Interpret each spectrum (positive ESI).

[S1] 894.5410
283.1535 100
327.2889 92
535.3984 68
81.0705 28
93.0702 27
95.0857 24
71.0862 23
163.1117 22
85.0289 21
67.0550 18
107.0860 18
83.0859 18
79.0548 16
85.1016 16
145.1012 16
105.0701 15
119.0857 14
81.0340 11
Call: By mass alone: 163.1117 C11H15O+, 145.1012 C11H13+, 119.0857 C9H11+, 107.0860 C8H11+, 105.0701 C8H9+, 95.0857 C7H11+, 93.0702 C7H9+, 85.1016 C6H13+, 85.0289 C4H5O2+, 83.0859 C6H11+, 81.0705 C6H9+, 81.0340 C5H5O+, 79.0548 C6H7+, 71.0862 C5H11+, 67.0550 C5H7+. No formula scored well. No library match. Energy setting: 27.5.

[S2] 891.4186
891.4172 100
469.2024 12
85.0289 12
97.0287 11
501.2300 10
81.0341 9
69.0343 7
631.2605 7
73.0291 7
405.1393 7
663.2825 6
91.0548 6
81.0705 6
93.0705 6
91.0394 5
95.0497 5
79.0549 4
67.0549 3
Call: By mass alone: 97.0287 C5H5O2+, 95.0497 C6H7O+, 93.0705 C7H9+, 91.0548 C7H7+, 91.0394 C3H7O3+, 85.0289 C4H5O2+, 81.0705 C6H9+, 81.0341 C5H5O+, 79.0549 C6H7+, 73.0291 C3H5O2+, 69.0343 C4H5O+, 67.0549 C5H7+. No formula scored well. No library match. Energy setting: 27.5.

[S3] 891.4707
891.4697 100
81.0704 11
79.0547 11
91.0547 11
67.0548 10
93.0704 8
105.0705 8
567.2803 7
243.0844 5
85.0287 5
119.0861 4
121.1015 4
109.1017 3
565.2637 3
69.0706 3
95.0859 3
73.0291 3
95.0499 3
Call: Best ion formula, uncertain: C45H72NaO16+. (p = 0.81). Energy setting: 27.5.
Peak formulas, by exact mass: m/z 891.4697 precursor | m/z 243.0844 C9H16NaO6+ | m/z 121.1015 C9H13+ | m/z 119.0861 C9H11+ | m/z 109.1017 C8H13+ | m/z 105.0705 C8H9+ | m/z 95.0859 C7H11+ | m/z 95.0499 C6H7O+ | m/z 93.0704 C7H9+ | m/z 91.0547 C7H7+ | m/z 85.0287 C4H5O2+ | m/z 81.0704 C6H9+ | m/z 79.0547 C6H7+ | m/z 73.0291 C3H5O2+ | m/z 69.0706 C5H9+ | m/z 67.0548 C5H7+

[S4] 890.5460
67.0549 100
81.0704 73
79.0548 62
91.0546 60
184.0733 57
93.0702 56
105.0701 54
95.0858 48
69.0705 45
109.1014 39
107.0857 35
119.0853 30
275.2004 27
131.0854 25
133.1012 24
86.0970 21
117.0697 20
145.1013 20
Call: By mass alone: 145.1013 C11H13+, 133.1012 C10H13+, 131.0854 C10H11+, 119.0853 C9H11+, 117.0697 C9H9+, 109.1014 C8H13+, 107.0857 C8H11+, 105.0701 C8H9+, 95.0858 C7H11+, 93.0702 C7H9+, 91.0546 C7H7+, 86.0970 C5H12N+, 81.0704 C6H9+, 79.0548 C6H7+, 69.0705 C5H9+, 67.0549 C5H7+. No formula scored well. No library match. Energy setting: 27.5.

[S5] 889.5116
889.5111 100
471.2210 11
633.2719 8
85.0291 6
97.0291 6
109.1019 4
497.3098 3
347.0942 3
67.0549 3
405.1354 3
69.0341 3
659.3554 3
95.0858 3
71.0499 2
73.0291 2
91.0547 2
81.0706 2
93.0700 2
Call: By mass alone: 109.1019 C8H13+, 97.0291 C5H5O2+, 95.0858 C7H11+, 93.0700 C7H9+, 91.0547 C7H7+, 85.0291 C4H5O2+, 81.0706 C6H9+, 73.0291 C3H5O2+, 71.0499 C4H7O+, 69.0341 C4H5O+, 67.0549 C5H7+. No formula scored well. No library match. Energy setting: 27.5.

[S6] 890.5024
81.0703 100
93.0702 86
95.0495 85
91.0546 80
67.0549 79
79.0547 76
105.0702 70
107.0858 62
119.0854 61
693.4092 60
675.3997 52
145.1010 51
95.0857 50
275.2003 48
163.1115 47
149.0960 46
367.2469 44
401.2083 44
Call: By mass alone: 145.1010 C11H13+, 119.0854 C9H11+, 107.0858 C8H11+, 105.0702 C8H9+, 95.0857 C7H11+, 95.0495 C6H7O+, 93.0702 C7H9+, 91.0546 C7H7+, 81.0703 C6H9+, 79.0547 C6H7+, 67.0549 C5H7+. No formula scored well. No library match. Energy setting: 27.5.

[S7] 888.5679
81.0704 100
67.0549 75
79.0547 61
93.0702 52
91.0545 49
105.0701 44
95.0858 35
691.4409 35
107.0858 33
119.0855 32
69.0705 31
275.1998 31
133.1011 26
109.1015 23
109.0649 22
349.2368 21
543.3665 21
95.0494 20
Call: By mass alone: 133.1011 C10H13+, 119.0855 C9H11+, 109.1015 C8H13+, 109.0649 C7H9O+, 107.0858 C8H11+, 105.0701 C8H9+, 95.0858 C7H11+, 95.0494 C6H7O+, 93.0702 C7H9+, 91.0545 C7H7+, 81.0704 C6H9+, 79.0547 C6H7+, 69.0705 C5H9+, 67.0549 C5H7+. No formula scored well. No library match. Energy setting: 27.5.

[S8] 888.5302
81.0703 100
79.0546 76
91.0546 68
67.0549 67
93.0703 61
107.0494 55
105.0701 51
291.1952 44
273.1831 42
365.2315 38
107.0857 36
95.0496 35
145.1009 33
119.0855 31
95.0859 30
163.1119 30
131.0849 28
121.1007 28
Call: By mass alone: 163.1119 C11H15O+, 145.1009 C11H13+, 131.0849 C10H11+, 121.1007 C9H13+, 119.0855 C9H11+, 107.0857 C8H11+, 107.0494 C7H7O+, 105.0701 C8H9+, 95.0859 C7H11+, 95.0496 C6H7O+, 93.0703 C7H9+, 91.0546 C7H7+, 81.0703 C6H9+, 79.0546 C6H7+, 67.0549 C5H7+. No formula scored well. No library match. Energy setting: 27.5.

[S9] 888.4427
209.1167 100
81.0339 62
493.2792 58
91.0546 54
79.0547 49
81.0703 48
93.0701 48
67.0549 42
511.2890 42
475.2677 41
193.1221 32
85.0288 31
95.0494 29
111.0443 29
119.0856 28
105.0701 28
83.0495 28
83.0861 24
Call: By mass alone: 119.0856 C9H11+, 111.0443 C6H7O2+, 105.0701 C8H9+, 95.0494 C6H7O+, 93.0701 C7H9+, 91.0546 C7H7+, 85.0288 C4H5O2+, 83.0861 C6H11+, 83.0495 C5H7O+, 81.0703 C6H9+, 81.0339 C5H5O+, 79.0547 C6H7+, 67.0549 C5H7+. No formula scored well. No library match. Energy setting: 27.5.

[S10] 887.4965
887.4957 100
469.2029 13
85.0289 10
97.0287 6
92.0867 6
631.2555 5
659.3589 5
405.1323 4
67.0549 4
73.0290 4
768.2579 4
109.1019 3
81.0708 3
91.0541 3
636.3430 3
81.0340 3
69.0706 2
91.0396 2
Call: By mass alone: 109.1019 C8H13+, 97.0287 C5H5O2+, 91.0541 C7H7+, 91.0396 C3H7O3+, 85.0289 C4H5O2+, 81.0340 C5H5O+, 73.0290 C3H5O2+, 69.0706 C5H9+, 67.0549 C5H7+. No formula scored well. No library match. Energy setting: 27.5.

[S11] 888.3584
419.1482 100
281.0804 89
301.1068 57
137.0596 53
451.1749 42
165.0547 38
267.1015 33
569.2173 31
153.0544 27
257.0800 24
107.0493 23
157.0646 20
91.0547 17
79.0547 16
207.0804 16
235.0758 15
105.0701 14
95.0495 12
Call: By mass alone: 107.0493 C7H7O+, 105.0701 C8H9+, 95.0495 C6H7O+, 91.0547 C7H7+, 79.0547 C6H7+. No formula scored well. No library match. Energy setting: 27.5.

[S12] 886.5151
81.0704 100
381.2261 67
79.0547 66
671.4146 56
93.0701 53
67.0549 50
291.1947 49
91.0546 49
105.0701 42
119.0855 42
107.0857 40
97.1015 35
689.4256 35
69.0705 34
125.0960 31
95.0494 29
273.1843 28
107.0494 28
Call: Ion C45H76NO16+, likely [M+NH4]+ of C45H72O16; structure open. (p = 0.78). Energy setting: 27.5.
Peak formulas, by exact mass: m/z 689.4256 C39H61O10+ | m/z 381.2261 C21H33O6+ | m/z 291.1947 C18H27O3+ | m/z 273.1843 C18H25O2+ | m/z 125.0960 C8H13O+ | m/z 119.0855 C9H11+ | m/z 107.0857 C8H11+ | m/z 107.0494 C7H7O+ | m/z 105.0701 C8H9+ | m/z 97.1015 C7H13+ | m/z 95.0494 C6H7O+ | m/z 93.0701 C7H9+ | m/z 91.0546 C7H7+ | m/z 81.0704 C6H9+ | m/z 79.0547 C6H7+ | m/z 69.0705 C5H9+ | m/z 67.0549 C5H7+

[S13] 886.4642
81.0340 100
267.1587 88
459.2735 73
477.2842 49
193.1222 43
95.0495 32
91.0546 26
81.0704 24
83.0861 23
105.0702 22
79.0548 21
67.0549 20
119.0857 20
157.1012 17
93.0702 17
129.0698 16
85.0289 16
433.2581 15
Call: By mass alone: 157.1012 C12H13+, 129.0698 C10H9+, 119.0857 C9H11+, 105.0702 C8H9+, 95.0495 C6H7O+, 93.0702 C7H9+, 91.0546 C7H7+, 85.0289 C4H5O2+, 83.0861 C6H11+, 81.0704 C6H9+, 81.0340 C5H5O+, 79.0548 C6H7+, 67.0549 C5H7+. No formula scored well. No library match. Energy setting: 27.5.

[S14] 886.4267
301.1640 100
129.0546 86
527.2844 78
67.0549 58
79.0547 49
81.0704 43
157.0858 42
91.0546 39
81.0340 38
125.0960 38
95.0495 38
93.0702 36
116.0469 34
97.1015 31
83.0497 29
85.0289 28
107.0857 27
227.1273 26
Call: Best ion formula, uncertain: C39H68NO21+. Energy setting: 27.5.
Peak formulas, by exact mass: m/z 527.2844 C27H43O10+ | m/z 301.1640 C15H25O6+ | m/z 227.1273 C12H19O4+ | m/z 157.0858 C8H13O3+ | m/z 129.0546 C6H9O3+ | m/z 125.0960 C8H13O+ | m/z 107.0857 C8H11+ | m/z 97.1015 C7H13+ | m/z 95.0495 C6H7O+ | m/z 93.0702 C7H9+ | m/z 91.0546 C7H7+ | m/z 85.0289 C4H5O2+ | m/z 83.0497 C5H7O+ | m/z 81.0704 C6H9+ | m/z 81.0340 C5H5O+ | m/z 79.0547 C6H7+ | m/z 67.0549 C5H7+

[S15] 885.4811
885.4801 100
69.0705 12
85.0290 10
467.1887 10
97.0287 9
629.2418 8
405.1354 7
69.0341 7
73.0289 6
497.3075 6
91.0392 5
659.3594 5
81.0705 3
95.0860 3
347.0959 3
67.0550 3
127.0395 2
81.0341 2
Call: Ion C43H74NaO17+, likely [M+Na]+ of C43H74O17; structure open. (p = 0.80). Energy setting: 27.5.
Peak formulas, by exact mass: m/z 885.4801 precursor | m/z 659.3594 C31H56NaO13+ | m/z 629.2418 C27H42NaO15+ | m/z 497.3075 C25H46NaO8+ | m/z 467.1887 C21H32NaO10+ | m/z 347.0959 C12H20NaO10+ | m/z 127.0395 C6H7O3+ | m/z 97.0287 C5H5O2+ | m/z 95.0860 C7H11+ | m/z 91.0392 C3H7O3+ | m/z 85.0290 C4H5O2+ | m/z 81.0705 C6H9+ | m/z 81.0341 C5H5O+ | m/z 73.0289 C3H5O2+ | m/z 69.0705 C5H9+ | m/z 69.0341 C4H5O+ | m/z 67.0550 C5H7+

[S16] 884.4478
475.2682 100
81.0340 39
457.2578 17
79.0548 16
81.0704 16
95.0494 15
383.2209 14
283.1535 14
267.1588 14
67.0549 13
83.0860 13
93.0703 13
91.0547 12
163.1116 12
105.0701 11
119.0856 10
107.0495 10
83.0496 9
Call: By mass alone: 119.0856 C9H11+, 107.0495 C7H7O+, 105.0701 C8H9+, 95.0494 C6H7O+, 93.0703 C7H9+, 91.0547 C7H7+, 83.0860 C6H11+, 83.0496 C5H7O+, 81.0704 C6H9+, 81.0340 C5H5O+, 79.0548 C6H7+, 67.0549 C5H7+. No formula scored well. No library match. Energy setting: 27.5.

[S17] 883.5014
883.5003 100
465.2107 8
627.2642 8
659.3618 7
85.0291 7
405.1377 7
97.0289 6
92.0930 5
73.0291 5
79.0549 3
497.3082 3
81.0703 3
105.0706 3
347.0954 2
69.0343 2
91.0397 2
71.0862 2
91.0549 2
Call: Ion C44H76NaO16+, likely [M+Na]+ of C44H76O16; structure open. (p = 0.80). Energy setting: 27.5.
Peak formulas, by exact mass: m/z 883.5003 precursor | m/z 627.2642 C28H44NaO14+ | m/z 497.3082 C25H46NaO8+ | m/z 347.0954 C12H20NaO10+ | m/z 105.0706 C8H9+ | m/z 97.0289 C5H5O2+ | m/z 91.0549 C7H7+ | m/z 91.0397 C3H7O3+ | m/z 85.0291 C4H5O2+ | m/z 81.0703 C6H9+ | m/z 79.0549 C6H7+ | m/z 73.0291 C3H5O2+ | m/z 71.0862 C5H11+ | m/z 69.0343 C4H5O+

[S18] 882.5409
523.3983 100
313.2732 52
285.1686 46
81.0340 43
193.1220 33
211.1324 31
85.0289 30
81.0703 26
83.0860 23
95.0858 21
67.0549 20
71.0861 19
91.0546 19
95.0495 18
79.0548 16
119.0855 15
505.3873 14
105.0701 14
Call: Ion C43H80NO17+, likely [M+NH4]+ of C43H76O17; structure open. (p = 0.81). Energy setting: 27.5.
Peak formulas, by exact mass: m/z 523.3983 C31H55O6+ | m/z 505.3873 C31H53O5+ | m/z 313.2732 C19H37O3+ | m/z 285.1686 C15H25O5+ | m/z 211.1324 C12H19O3+ | m/z 193.1220 C12H17O2+ | m/z 119.0855 C9H11+ | m/z 105.0701 C8H9+ | m/z 95.0858 C7H11+ | m/z 95.0495 C6H7O+ | m/z 91.0546 C7H7+ | m/z 85.0289 C4H5O2+ | m/z 83.0860 C6H11+ | m/z 81.0703 C6H9+ | m/z 81.0340 C5H5O+ | m/z 79.0548 C6H7+ | m/z 71.0861 C5H11+ | m/z 67.0549 C5H7+

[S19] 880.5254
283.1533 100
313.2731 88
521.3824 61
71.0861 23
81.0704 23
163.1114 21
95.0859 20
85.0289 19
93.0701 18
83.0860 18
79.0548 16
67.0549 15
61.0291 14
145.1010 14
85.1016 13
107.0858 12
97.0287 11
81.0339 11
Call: Ion C43H78NO17+, likely [M+NH4]+ of C43H74O17; structure open. (p = 0.77). Energy setting: 27.5.
Peak formulas, by exact mass: m/z 521.3824 C31H53O6+ | m/z 313.2731 C19H37O3+ | m/z 283.1533 C15H23O5+ | m/z 163.1114 C11H15O+ | m/z 145.1010 C11H13+ | m/z 107.0858 C8H11+ | m/z 97.0287 C5H5O2+ | m/z 95.0859 C7H11+ | m/z 93.0701 C7H9+ | m/z 85.1016 C6H13+ | m/z 85.0289 C4H5O2+ | m/z 83.0860 C6H11+ | m/z 81.0704 C6H9+ | m/z 81.0339 C5H5O+ | m/z 79.0548 C6H7+ | m/z 71.0861 C5H11+ | m/z 67.0549 C5H7+ | m/z 61.0291 C2H5O2+

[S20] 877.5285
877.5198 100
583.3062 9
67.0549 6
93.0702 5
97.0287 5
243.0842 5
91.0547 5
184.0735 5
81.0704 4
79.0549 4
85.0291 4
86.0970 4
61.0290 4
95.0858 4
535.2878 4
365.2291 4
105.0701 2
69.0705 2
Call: By mass alone: 105.0701 C8H9+, 97.0287 C5H5O2+, 95.0858 C7H11+, 93.0702 C7H9+, 91.0547 C7H7+, 86.0970 C5H12N+, 85.0291 C4H5O2+, 81.0704 C6H9+, 79.0549 C6H7+, 69.0705 C5H9+, 67.0549 C5H7+, 61.0290 C2H5O2+. No formula scored well. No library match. Energy setting: 27.5.

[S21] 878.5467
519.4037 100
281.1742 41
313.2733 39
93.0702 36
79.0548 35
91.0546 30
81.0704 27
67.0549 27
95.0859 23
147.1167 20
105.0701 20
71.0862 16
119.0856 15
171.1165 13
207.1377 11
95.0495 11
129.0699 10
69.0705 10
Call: Ion C44H80NO16+, likely [M+NH4]+ of C44H76O16; structure open. (p = 0.77). Energy setting: 27.5.
Peak formulas, by exact mass: m/z 519.4037 C32H55O5+ | m/z 313.2733 C19H37O3+ | m/z 281.1742 C16H25O4+ | m/z 207.1377 C13H19O2+ | m/z 171.1165 C13H15+ | m/z 147.1167 C11H15+ | m/z 129.0699 C10H9+ | m/z 119.0856 C9H11+ | m/z 105.0701 C8H9+ | m/z 95.0859 C7H11+ | m/z 95.0495 C6H7O+ | m/z 93.0702 C7H9+ | m/z 91.0546 C7H7+ | m/z 81.0704 C6H9+ | m/z 79.0548 C6H7+ | m/z 71.0862 C5H11+ | m/z 69.0705 C5H9+ | m/z 67.0549 C5H7+

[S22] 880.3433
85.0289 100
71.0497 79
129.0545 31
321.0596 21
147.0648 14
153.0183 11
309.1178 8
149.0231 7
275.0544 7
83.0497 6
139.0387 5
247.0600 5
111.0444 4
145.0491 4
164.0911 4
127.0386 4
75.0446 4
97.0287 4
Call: Best ion formula, uncertain: C38H58NO22+. (p = 0.71). Energy setting: 27.5.
Peak formulas, by exact mass: m/z 321.0596 C15H13O8+ | m/z 309.1178 C12H21O9+ | m/z 275.0544 C14H11O6+ | m/z 247.0600 C13H11O5+ | m/z 164.0911 C6H14NO4+ | m/z 153.0183 C7H5O4+ | m/z 149.0231 C8H5O3+ | m/z 147.0648 C6H11O4+ | m/z 145.0491 C6H9O4+ | m/z 139.0387 C7H7O3+ | m/z 129.0545 C6H9O3+ | m/z 111.0444 C6H7O2+ | m/z 85.0289 C4H5O2+ | m/z 83.0497 C5H7O+ | m/z 71.0497 C4H7O+

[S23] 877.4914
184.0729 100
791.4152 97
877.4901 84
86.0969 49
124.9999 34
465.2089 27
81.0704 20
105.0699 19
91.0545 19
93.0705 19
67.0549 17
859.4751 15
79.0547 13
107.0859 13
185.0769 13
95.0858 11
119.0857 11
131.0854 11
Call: By mass alone: 131.0854 C10H11+, 119.0857 C9H11+, 107.0859 C8H11+, 105.0699 C8H9+, 95.0858 C7H11+, 93.0705 C7H9+, 91.0545 C7H7+, 86.0969 C5H12N+, 81.0704 C6H9+, 79.0547 C6H7+, 67.0549 C5H7+. No formula scored well. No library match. Energy setting: 27.5.

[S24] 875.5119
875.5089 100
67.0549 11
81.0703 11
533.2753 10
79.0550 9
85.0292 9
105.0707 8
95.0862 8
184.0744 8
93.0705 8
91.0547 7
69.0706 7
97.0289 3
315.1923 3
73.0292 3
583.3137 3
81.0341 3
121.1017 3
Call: By mass alone: 121.1017 C9H13+, 105.0707 C8H9+, 97.0289 C5H5O2+, 95.0862 C7H11+, 93.0705 C7H9+, 91.0547 C7H7+, 85.0292 C4H5O2+, 81.0703 C6H9+, 81.0341 C5H5O+, 79.0550 C6H7+, 73.0292 C3H5O2+, 69.0706 C5H9+, 67.0549 C5H7+. No formula scored well. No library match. Energy setting: 27.5.

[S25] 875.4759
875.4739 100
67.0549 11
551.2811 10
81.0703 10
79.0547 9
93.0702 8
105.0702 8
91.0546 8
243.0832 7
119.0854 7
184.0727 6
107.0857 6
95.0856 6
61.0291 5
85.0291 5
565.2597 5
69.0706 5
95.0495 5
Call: By mass alone: 119.0854 C9H11+, 107.0857 C8H11+, 105.0702 C8H9+, 95.0856 C7H11+, 95.0495 C6H7O+, 93.0702 C7H9+, 91.0546 C7H7+, 85.0291 C4H5O2+, 81.0703 C6H9+, 79.0547 C6H7+, 69.0706 C5H9+, 67.0549 C5H7+, 61.0291 C2H5O2+. No formula scored well. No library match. Energy setting: 27.5.

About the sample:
Organism listed for the study: Cercis glabra
Instrument: Q Exactive
Title: Reference metabolome of Cercis glabra, several tissues, redundant spectra removed
